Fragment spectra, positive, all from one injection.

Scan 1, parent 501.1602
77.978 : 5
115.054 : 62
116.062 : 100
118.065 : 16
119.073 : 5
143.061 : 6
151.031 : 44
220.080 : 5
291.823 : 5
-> [M+H]+ of C26H29ClN2O4S, probably KN-93, COc1ccc(S(=O)(=O)N(CCO)c2ccccc2CN(C)CC=Cc2ccc(Cl)cc2)cc1.
Chance of each structure for C26H29ClN2O4S [M+H]+: KN-93, COc1ccc(S(=O)(=O)N(CCO)c2ccccc2CN(C)CC=Cc2ccc(Cl)cc2)cc1 (0.88) | COc1cccc(S(=O)(=O)N(CCO)c2ccccc2CN(C)CC=Cc2ccc(Cl)cc2)c1 (0.03) | something else (0.09)

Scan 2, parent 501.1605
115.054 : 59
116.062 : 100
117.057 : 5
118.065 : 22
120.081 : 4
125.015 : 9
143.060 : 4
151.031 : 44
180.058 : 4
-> [M+H]+ of C26H29ClN2O4S, probably KN-93, COc1ccc(S(=O)(=O)N(CCO)c2ccccc2CN(C)CC=Cc2ccc(Cl)cc2)cc1.
Chance of each structure for C26H29ClN2O4S [M+H]+: KN-93, COc1ccc(S(=O)(=O)N(CCO)c2ccccc2CN(C)CC=Cc2ccc(Cl)cc2)cc1 (0.89) | COc1cccc(S(=O)(=O)N(CCO)c2ccccc2CN(C)CC=Cc2ccc(Cl)cc2)c1 (0.03) | something else (0.08)

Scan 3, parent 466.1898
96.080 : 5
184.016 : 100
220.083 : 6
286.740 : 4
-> [M+H]+ of C23H29ClFN3O4, probably Cisapride, COc1cc(N)c(Cl)cc1C(=O)NC1CCN(CCCOc2ccc(F)cc2)CC1OC. Class: Benzene and substituted derivatives.
Chance of each structure for C23H29ClFN3O4 [M+H]+: Cisapride, COc1cc(N)c(Cl)cc1C(=O)NC1CCN(CCCOc2ccc(F)cc2)CC1OC (0.75) | COc1cc(Cl)c(N)cc1C(=O)NC1CCN(CCCOc2ccc(F)cc2)CC1OC (0.07) | COc1cc(N)c(Cl)cc1C(=O)NC1CCN(CCCOc2ccc(F)cc2)C(OC)C1 (0.06) | something else (0.12)

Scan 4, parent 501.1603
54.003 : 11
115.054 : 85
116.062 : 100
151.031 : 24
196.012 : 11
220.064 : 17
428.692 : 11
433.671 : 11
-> [M+H]+ of C26H29ClN2O4S, probably KN-93, COc1ccc(S(=O)(=O)N(CCO)c2ccccc2CN(C)CC=Cc2ccc(Cl)cc2)cc1.
Chance of each structure for C26H29ClN2O4S [M+H]+: KN-93, COc1ccc(S(=O)(=O)N(CCO)c2ccccc2CN(C)CC=Cc2ccc(Cl)cc2)cc1 (0.85) | COc1cccc(S(=O)(=O)N(CCO)c2ccccc2CN(C)CC=Cc2ccc(Cl)cc2)c1 (0.03) | something else (0.12)

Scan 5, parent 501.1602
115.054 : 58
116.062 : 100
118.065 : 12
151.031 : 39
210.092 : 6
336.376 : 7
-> [M+H]+ of C26H29ClN2O4S, probably KN-93, COc1ccc(S(=O)(=O)N(CCO)c2ccccc2CN(C)CC=Cc2ccc(Cl)cc2)cc1.
Chance of each structure for C26H29ClN2O4S [M+H]+: KN-93, COc1ccc(S(=O)(=O)N(CCO)c2ccccc2CN(C)CC=Cc2ccc(Cl)cc2)cc1 (0.89) | COc1cccc(S(=O)(=O)N(CCO)c2ccccc2CN(C)CC=Cc2ccc(Cl)cc2)c1 (0.03) | something else (0.08)

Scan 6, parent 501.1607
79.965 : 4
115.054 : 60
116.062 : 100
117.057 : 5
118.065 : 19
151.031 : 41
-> [M+H]+ of C26H29ClN2O4S, probably KN-93, COc1ccc(S(=O)(=O)N(CCO)c2ccccc2CN(C)CC=Cc2ccc(Cl)cc2)cc1. Class: Benzene and substituted derivatives.
Chance of each structure for C26H29ClN2O4S [M+H]+: KN-93, COc1ccc(S(=O)(=O)N(CCO)c2ccccc2CN(C)CC=Cc2ccc(Cl)cc2)cc1 (0.89) | COc1cccc(S(=O)(=O)N(CCO)c2ccccc2CN(C)CC=Cc2ccc(Cl)cc2)c1 (0.03) | something else (0.08)

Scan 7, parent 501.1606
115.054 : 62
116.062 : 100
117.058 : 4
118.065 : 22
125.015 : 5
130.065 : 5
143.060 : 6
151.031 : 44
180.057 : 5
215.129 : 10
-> Fragments: 151.031 C9H8Cl+, 115.054 C9H7+. [M+H]+ of C26H29ClN2O4S, probably KN-93, COc1ccc(S(=O)(=O)N(CCO)c2ccccc2CN(C)CC=Cc2ccc(Cl)cc2)cc1.
Chance of each structure for C26H29ClN2O4S [M+H]+: KN-93, COc1ccc(S(=O)(=O)N(CCO)c2ccccc2CN(C)CC=Cc2ccc(Cl)cc2)cc1 (0.89) | COc1cccc(S(=O)(=O)N(CCO)c2ccccc2CN(C)CC=Cc2ccc(Cl)cc2)c1 (0.03) | something else (0.08)

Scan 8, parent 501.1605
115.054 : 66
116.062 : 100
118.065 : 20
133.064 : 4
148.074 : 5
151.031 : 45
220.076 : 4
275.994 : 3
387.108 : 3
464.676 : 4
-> Fragment formulas: 151.031 C9H8Cl+, 115.054 C9H7+. [M+H]+ of C26H29ClN2O4S, probably KN-93, COc1ccc(S(=O)(=O)N(CCO)c2ccccc2CN(C)CC=Cc2ccc(Cl)cc2)cc1. Class: Benzene and substituted derivatives.
Chance of each structure for C26H29ClN2O4S [M+H]+: KN-93, COc1ccc(S(=O)(=O)N(CCO)c2ccccc2CN(C)CC=Cc2ccc(Cl)cc2)cc1 (0.88) | COc1cccc(S(=O)(=O)N(CCO)c2ccccc2CN(C)CC=Cc2ccc(Cl)cc2)c1 (0.03) | something else (0.09)
